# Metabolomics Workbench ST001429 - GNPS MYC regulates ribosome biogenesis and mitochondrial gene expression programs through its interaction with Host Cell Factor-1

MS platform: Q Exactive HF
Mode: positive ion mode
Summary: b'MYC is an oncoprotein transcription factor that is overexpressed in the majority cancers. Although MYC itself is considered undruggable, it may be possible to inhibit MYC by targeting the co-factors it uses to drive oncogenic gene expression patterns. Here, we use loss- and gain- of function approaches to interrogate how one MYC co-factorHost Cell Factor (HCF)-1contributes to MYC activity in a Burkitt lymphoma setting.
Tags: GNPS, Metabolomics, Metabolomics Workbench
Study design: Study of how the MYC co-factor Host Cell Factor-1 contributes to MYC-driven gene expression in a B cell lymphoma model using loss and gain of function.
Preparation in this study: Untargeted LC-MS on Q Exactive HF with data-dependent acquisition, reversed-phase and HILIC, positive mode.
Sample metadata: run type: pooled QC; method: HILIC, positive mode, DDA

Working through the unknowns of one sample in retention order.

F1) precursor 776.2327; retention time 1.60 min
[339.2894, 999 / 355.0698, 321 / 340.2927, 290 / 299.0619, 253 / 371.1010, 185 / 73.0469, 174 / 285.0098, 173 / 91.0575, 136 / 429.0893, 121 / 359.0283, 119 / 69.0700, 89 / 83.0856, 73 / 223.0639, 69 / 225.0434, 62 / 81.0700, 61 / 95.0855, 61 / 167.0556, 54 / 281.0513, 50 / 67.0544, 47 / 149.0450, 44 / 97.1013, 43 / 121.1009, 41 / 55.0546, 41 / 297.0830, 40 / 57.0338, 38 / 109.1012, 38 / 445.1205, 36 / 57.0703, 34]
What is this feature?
Reads as siloxane background ion.

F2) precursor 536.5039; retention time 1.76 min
[262.2532, 999 "C18H32N+" / 299.0620, 415 / 518.4931, 160 "C34H64NO2+" / 280.2636, 101 "C18H34NO+" / 167.0555, 90 / 281.0511, 85 / 149.0451, 71 / 415.0378, 65 / 250.2531, 57 "C17H32N+" / 264.2691, 55 "C18H34N+" / 300.0612, 50 / 344.9765, 48 / 73.0468, 46 / 91.0579, 41 / 500.4832, 36 / 503.1057, 35 / 82.0651, 34 / 207.9766, 32 / 359.0269, 32]
What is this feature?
C34H66NO3+; most likely C34H65NO3 as [M+H]+. No structure assigned. A better scan would help confirm this.

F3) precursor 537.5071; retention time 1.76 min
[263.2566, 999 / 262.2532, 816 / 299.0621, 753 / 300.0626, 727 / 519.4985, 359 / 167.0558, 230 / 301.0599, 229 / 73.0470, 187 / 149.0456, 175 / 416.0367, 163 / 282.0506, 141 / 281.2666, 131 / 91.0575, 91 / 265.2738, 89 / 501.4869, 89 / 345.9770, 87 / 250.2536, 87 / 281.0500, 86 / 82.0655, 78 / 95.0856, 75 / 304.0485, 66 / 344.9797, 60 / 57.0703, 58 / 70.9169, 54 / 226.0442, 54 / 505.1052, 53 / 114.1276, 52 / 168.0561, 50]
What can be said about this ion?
Ion formula C34H66NO3+; adduct and structure open. What was isolated is the M+1 isotope of that ion.
